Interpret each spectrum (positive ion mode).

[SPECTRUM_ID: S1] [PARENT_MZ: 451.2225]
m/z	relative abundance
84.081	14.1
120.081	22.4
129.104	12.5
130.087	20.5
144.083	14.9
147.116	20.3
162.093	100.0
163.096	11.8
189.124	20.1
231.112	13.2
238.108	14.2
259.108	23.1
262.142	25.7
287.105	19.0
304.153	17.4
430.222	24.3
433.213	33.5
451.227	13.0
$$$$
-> Neutral losses: H2O to 433.213. Formula candidates: C26H31N2O5+ (score 0.53, explains 94%). If right, neutral C26H30N2O5, [M+H]+. If C26H31N2O5+: peaks explained: 433.213 C26H29N2O4+, 304.153 C17H22NO4+, 262.142 C15H20NO3+, 259.108 C14H15N2O3+, 238.108 C12H16NO4+, 189.124 C8H17N2O3+, 162.093 C10H12NO+, 147.116 C11H15+, 144.083 C10H10N+, 130.087 C6H12NO2+, 129.104 C6H13N2O+, 120.081 C8H10N+, 84.081 C5H10N+. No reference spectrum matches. RT = 1.1 min

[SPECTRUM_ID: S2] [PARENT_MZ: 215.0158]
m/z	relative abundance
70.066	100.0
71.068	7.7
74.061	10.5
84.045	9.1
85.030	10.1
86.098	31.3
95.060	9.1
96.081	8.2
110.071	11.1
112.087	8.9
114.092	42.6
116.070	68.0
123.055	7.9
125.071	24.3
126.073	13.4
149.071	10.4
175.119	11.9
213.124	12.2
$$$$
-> Small ions: 85.030 C4H5O2+. No formula scored well. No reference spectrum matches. RT = 0.4 min

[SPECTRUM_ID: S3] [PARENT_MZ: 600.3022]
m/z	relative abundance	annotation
84.081	7.8	C5H10N+
129.102	35.8	C6H13N2O+
130.088	13.6	C6H12NO2+
147.113	40.0	C6H15N2O2+
197.129	17.6	C10H17N2O2+
198.126	10.4
216.135	13.1	C9H18N3O3+
225.122	7.9
226.120	9.3	C10H16N3O3+
244.130	16.4
245.114	19.3
262.141	63.2
263.146	7.4
357.146	7.3	C14H21N4O7+
359.160	26.2
376.183	20.1
583.278	7.8	C25H39N6O10+ loss of NH3
600.302	100.0	C25H42N7O10+ (precursor)
$$$$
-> Likely formula C25H41N7O10 ([M+H]+, ion C25H42N7O10+). This scan alone may not settle the call. RT = 0.7 min.
Candidates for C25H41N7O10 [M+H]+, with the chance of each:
- CCC(C)C(NC(=O)C1CCC(=O)N1)C(=O)NC(CC(=O)O)C(=O)NC(CC(N)=O)C(=O)NC(CCCCN)C(=O)O (in silico) 0.13
- none of these 0.87

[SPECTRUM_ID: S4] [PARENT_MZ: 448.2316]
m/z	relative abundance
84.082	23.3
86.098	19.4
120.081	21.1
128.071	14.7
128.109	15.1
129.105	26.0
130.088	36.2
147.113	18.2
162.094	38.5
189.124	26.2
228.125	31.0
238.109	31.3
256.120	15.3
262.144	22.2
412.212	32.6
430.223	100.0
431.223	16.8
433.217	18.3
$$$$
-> Neutral losses: H2O to 430.223, 2 H2O to 412.212. Small ions: 86.098 C5H12N+, 84.082 C5H10N+. Commonly read as 86.098 (leucine or isoleucine immonium), 84.082 (lysine or pipecolate immonium), though other structures fit. No formula scored well. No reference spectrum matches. RT = 1.1 min

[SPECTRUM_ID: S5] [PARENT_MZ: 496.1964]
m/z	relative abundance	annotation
130.066	21.4	C9H8N+
144.081	44.8	C10H10N+
156.082	28.2	C11H10N+
170.060	24.1	C11H8NO+
185.056	21.0	C7H9N2O4+
210.093	28.8	C14H12NO+
212.129	17.9	C11H18NO3+
230.141	43.5	C11H20NO4+
240.104	44.4	C15H14NO2+
258.115	60.3	C15H16NO3+
259.115	19.4
263.177	22.1	C15H23N2O2+
276.126	31.9	C15H18NO4+
303.137	27.4
317.115	43.4
337.108	100.0
460.178	23.7	C22H26N3O8+ loss of 2 H2O
461.167	21.1
$$$$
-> Ion formula probably C22H30N3O10+. RT = 1.0 min

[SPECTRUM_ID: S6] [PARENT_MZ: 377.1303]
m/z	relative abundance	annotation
84.045	63.5	C4H6NO+
102.055	73.1	C4H8NO2+
130.049	56.3
133.060	100.0	C4H9N2O3+
134.045	29.7	C4H8NO4+
147.077	27.5	C5H11N2O3+
148.061	16.8	C5H10NO4+
154.049	18.6
171.076	17.5	C7H11N2O3+
181.060	17.2	C8H9N2O3+
182.045	32.3	C8H8NO4+
185.055	39.2	C7H9N2O4+
199.072	28.4	C8H11N2O4+
210.087	16.8	C9H12N3O3+
217.081	72.8
227.064	33.2	C4H11N4O7+
244.094	22.5	C9H14N3O5+
245.077	35.9	C9H13N2O6+
$$$$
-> [M+H]+ of C13H20N4O9; a weak lead is Asp-Glu-Asn, NC(=O)CC(NC(=O)C(CCC(=O)O)NC(=O)C(N)CC(=O)O)C(=O)O or something close to it. RT = 0.3 min.
Candidates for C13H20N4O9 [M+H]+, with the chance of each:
- Asp-Glu-Asn, NC(=O)CC(NC(=O)C(CCC(=O)O)NC(=O)C(N)CC(=O)O)C(=O)O 0.58
- none of these 0.42

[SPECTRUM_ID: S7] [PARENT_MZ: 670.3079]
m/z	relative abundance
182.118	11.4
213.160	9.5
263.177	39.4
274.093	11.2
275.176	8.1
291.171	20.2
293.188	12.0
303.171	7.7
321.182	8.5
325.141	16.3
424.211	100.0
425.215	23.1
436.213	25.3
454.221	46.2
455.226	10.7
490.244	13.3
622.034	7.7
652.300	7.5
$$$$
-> Neutral losses: C6H12O6 to 490.244. Formula candidates: C32H48NO14+ (score 0.60, explains 93%). If C32H48NO14+: fragment formulas: 652.300 C32H46NO13+, 490.244 C26H36NO8+, 321.182 C22H25O2+, 274.093 C11H16NO7+, 182.118 C10H16NO2+. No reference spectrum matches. RT = 0.8 min

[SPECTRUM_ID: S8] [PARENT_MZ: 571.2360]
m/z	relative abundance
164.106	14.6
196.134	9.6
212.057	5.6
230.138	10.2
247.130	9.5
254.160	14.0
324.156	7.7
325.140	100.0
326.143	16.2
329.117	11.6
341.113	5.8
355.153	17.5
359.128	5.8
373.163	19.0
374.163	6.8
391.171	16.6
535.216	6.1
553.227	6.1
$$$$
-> Neutral losses: C6H12O6 to 391.171. Formula candidates: C22H39N2O15+ (score 0.27, explains 97%). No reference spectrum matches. RT = 0.4 min

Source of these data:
Organism: Homo sapiens
MS platform: maXis
Preparation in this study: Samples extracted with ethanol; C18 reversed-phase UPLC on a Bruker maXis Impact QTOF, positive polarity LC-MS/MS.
Clinical group: healthy late preterm infant
Material: feces
Method: C18 RP-UPLC maXis Impact positive mode
Repository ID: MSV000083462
